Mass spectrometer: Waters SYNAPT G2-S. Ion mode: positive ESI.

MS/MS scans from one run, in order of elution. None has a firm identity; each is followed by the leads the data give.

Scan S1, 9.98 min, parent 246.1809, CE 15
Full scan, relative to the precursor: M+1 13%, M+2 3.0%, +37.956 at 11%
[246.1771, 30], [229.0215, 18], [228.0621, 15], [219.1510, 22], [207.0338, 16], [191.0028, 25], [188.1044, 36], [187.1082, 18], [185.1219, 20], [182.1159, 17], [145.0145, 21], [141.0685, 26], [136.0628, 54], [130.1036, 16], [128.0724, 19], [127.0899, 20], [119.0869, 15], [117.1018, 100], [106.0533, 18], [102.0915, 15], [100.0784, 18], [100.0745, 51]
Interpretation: Losses from the precursor: C3H9N to 187.1082. Fragments with one fitting formula: 117.1018 C5H13N2O+. No confident formula. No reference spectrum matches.

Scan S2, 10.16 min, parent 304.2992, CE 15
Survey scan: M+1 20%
[304.3019, 80] [C21H38N+ (precursor)], [291.1456, 4], [290.1736, 6], [288.1582, 4], [286.1828, 3], [274.1461, 3], [262.1801, 22], [250.9727, 10], [250.9664, 3], [239.0802, 5], [232.0959, 3], [228.0999, 5], [213.2479, 4], [213.2378, 17], [212.2378, 100] [C14H30N+ (loss of C7H8)], [206.1215, 4], [206.1143, 7], [204.1416, 3], [188.1096, 3], [153.1439, 5], [149.1070, 3], [109.0680, 4]
Interpretation: [M]+ of C21H38N; a weak lead is Benzododecinium, CCCCCCCCCCCC[N+](C)(C)Cc1ccccc1 or something close to it. Confidence 0.56.
Candidates for C21H38N [M]+, with the chance of each: Benzododecinium, CCCCCCCCCCCC[N+](C)(C)Cc1ccccc1 (0.56) | something else (0.44)

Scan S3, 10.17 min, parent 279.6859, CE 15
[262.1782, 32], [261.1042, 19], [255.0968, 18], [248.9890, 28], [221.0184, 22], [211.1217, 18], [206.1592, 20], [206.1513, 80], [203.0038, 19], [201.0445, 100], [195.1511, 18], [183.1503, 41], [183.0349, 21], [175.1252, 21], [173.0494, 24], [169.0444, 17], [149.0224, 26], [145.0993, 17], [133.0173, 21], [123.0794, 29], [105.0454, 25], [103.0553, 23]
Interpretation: No confident formula. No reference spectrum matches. The spectrum may be mixed.
